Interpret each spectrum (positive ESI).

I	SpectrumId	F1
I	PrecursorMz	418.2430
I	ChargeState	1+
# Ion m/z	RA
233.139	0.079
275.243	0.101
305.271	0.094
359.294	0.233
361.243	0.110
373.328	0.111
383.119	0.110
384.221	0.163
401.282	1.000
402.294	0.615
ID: Best ion formula, uncertain: C20H36NO8+. This scan alone may not settle the call. Some main peaks are unassigned, so the spectrum may be mixed. Retention 87 s.

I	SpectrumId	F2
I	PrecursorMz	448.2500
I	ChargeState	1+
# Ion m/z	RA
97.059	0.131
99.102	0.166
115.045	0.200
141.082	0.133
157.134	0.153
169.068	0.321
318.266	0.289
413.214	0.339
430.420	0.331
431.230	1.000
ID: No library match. No confident formula. Mass differences fit H2O + NH3 to 413.214. Fragments with one fitting formula: 157.134 C8H17N2O+. Retention 99 s.

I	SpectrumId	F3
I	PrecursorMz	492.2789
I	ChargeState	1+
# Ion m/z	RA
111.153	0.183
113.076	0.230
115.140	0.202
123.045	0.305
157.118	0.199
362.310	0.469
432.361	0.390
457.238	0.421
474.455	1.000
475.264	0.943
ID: Ion formula C23H42NO10+; adduct and structure open. This scan alone may not settle the call. Some main peaks are unassigned, so the spectrum may be mixed. Retention 94 s.

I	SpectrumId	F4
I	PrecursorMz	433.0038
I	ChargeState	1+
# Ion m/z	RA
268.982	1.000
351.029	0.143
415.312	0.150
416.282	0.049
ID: Reads as salt cluster ion (C10H15O10Na6+). This scan alone may not settle the call. Estimated probability 0.85. Retention 162 s.

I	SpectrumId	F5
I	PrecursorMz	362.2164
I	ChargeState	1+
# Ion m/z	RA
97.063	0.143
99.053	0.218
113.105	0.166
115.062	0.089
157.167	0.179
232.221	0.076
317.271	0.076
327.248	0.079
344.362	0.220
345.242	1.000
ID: Ion formula C17H32NO7+; adduct and structure open. This scan alone may not settle the call. Some main peaks are unassigned, so the spectrum may be mixed. Retention 103 s.

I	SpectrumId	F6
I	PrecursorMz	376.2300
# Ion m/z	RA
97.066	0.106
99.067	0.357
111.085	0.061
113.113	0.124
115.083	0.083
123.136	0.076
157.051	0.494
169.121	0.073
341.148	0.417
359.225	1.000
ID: Best ion formula, uncertain: C18H34NO7+. This scan alone may not settle the call. Retention 186 s.

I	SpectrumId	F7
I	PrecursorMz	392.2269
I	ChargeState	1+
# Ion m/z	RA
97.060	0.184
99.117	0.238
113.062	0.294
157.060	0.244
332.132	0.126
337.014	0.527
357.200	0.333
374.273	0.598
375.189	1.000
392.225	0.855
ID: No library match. No confident formula. Fragments with one fitting formula: 99.117 C7H15+. Retention 188 s.

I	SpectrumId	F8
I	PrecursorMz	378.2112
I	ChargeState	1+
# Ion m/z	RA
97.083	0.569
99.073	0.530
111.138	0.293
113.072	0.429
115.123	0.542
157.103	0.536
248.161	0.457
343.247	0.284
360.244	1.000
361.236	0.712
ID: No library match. No confident formula. Fragments with one fitting formula: 115.123 C6H15N2+. Retention 123 s.

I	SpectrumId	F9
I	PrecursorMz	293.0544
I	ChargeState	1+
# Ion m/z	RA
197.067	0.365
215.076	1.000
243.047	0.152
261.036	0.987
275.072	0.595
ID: Reads as inorganic or metal-containing ion. This scan alone may not settle the call. Estimated probability 0.78. Retention 150 s.

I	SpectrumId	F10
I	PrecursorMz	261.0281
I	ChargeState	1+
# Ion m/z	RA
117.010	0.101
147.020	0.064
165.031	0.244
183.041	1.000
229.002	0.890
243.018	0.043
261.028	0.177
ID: Reads as metal adduct ion. Estimated probability 0.72. Retention 139 s.

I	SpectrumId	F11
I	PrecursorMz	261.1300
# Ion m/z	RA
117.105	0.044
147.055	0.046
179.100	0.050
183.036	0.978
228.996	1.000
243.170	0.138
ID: Ion formula C10H22NaO6+; adduct and structure open. This ion alone may not settle the call. Retention 162 s.

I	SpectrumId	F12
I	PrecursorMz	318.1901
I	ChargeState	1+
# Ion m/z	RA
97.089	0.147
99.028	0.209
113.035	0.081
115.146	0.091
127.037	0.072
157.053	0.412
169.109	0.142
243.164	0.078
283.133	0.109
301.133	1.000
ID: Ion formula C15H28NO6+; adduct and structure open. This scan alone may not settle the call. Retention 59 s.

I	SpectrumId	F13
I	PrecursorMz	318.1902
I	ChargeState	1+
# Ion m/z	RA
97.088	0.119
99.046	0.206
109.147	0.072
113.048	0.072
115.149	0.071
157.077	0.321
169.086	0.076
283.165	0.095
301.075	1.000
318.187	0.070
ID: Ion formula C15H28NO6+; adduct and structure open. This scan alone may not settle the call. Some main peaks are unassigned, so the spectrum may be mixed. Retention 80 s.

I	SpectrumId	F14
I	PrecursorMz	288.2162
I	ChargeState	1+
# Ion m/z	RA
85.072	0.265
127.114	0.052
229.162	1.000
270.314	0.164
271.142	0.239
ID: Best ion formula, uncertain: C15H30NO4+. Retention 175 s.

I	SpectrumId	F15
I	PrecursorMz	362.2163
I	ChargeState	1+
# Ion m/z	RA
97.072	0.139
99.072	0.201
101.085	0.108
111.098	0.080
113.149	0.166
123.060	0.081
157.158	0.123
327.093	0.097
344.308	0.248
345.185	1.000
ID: Ion formula C17H32NO7+; adduct and structure open. This scan alone may not settle the call. Retention 58 s.

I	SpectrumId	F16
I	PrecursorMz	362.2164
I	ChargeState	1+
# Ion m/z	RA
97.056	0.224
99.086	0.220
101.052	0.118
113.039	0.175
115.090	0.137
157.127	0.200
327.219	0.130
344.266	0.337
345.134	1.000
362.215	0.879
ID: Ion formula C17H32NO7+; adduct and structure open. This scan alone may not settle the call. Some main peaks are unassigned, so the spectrum may be mixed. Retention 181 s.

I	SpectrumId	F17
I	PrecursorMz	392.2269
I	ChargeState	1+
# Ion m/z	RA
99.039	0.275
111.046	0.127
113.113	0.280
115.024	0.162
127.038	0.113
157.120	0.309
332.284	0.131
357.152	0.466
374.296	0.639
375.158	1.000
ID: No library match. No confident formula. Retention 74 s.

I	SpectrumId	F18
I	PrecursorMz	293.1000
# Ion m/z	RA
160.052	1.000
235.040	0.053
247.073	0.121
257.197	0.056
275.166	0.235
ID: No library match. Tentative formulas, best first: C15H17O6+ 0.10. Retention 134 s.

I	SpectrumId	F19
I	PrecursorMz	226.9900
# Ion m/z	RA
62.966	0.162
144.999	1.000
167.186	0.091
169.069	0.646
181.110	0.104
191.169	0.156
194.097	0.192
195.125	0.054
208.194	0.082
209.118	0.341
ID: Reads as inorganic or metal-containing ion. This scan alone may not settle the call. Estimated probability 0.75. Retention 165 s.

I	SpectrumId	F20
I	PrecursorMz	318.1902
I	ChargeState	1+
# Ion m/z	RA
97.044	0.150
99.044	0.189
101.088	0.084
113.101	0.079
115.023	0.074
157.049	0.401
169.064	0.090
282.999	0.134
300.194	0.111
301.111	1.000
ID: Ion formula C15H28NO6+; adduct and structure open. This scan alone may not settle the call. Some main peaks are unassigned, so the spectrum may be mixed. Retention 105 s.

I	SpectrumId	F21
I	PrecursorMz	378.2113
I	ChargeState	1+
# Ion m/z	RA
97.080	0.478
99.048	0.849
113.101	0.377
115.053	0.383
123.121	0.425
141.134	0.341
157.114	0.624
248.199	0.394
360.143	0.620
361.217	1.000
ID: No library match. No confident formula. Retention 78 s.

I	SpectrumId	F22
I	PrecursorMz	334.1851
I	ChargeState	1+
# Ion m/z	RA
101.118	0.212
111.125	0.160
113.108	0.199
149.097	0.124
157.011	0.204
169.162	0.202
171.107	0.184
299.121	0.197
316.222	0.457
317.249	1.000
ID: Ion formula C15H28NO7+; adduct and structure open. This scan alone may not settle the call. Some main peaks are unassigned, so the spectrum may be mixed. Retention 125 s.

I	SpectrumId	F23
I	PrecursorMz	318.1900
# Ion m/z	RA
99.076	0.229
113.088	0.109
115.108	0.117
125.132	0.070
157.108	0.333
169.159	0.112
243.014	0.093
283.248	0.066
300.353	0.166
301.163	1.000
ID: C15H28NO6+; most likely C15H24O6 as [M+NH4]+. No structure assigned. This scan alone may not settle the call. Estimated probability 0.87. Retention 146 s.

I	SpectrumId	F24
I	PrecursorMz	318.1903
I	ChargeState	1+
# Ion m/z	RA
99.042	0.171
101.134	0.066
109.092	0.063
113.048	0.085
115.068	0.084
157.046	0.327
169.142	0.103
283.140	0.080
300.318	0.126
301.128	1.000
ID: Ion formula C15H28NO6+; adduct and structure open. This scan alone may not settle the call. Some main peaks are unassigned, so the spectrum may be mixed. Retention 181 s.

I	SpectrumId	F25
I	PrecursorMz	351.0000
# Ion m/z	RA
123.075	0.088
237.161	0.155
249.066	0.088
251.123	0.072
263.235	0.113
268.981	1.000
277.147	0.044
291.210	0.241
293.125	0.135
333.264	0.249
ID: Reads as salt cluster ion (C8H12O8Na5+). This scan alone may not settle the call. Estimated probability 0.86. Retention 164 s.

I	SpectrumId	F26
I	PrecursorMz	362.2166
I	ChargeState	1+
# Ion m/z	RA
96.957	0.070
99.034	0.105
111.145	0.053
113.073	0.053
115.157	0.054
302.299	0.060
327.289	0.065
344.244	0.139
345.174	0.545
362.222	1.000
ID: Ion formula C17H32NO7+; adduct and structure open. This scan alone may not settle the call. Retention 154 s.

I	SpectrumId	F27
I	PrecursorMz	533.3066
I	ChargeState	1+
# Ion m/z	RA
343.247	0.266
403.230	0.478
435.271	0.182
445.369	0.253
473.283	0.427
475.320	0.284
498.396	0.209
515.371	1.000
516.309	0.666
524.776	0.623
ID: Main product ions: 403.230 C18H36NaO8+, 343.247 C19H35O5+. Best ion formula, uncertain: C28H46NaO8+. Retention 190 s.

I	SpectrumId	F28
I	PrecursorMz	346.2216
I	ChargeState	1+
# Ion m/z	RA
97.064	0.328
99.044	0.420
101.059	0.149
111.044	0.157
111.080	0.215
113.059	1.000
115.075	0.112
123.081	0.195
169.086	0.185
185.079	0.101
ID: Main product ions: 113.059 C6H9O2+, 99.044 C5H7O2+, 97.064 C6H9O+. C17H32NO6+; most likely C17H28O6 as [M+NH4]+. No structure assigned. Estimated probability 0.73. Retention 67 s.

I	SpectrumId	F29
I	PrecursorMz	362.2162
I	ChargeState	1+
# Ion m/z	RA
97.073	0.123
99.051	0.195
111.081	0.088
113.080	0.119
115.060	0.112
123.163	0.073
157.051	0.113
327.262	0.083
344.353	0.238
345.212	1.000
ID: Ion formula C17H32NO7+; adduct and structure open. This scan alone may not settle the call. Retention 124 s.

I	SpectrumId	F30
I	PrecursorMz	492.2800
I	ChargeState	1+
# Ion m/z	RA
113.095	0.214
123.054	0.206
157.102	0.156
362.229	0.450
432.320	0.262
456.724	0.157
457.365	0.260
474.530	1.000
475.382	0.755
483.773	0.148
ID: Best ion formula, uncertain: C23H42NO10+. This scan alone may not settle the call. Some main peaks are unassigned, so the spectrum may be mixed. Retention 128 s.

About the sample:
Species: Homo sapiens
Mass spectrometer: LTQ Velos ETD
Material: blood plasma
Method: LC-MS/MS lipidomics, positive mode
Project: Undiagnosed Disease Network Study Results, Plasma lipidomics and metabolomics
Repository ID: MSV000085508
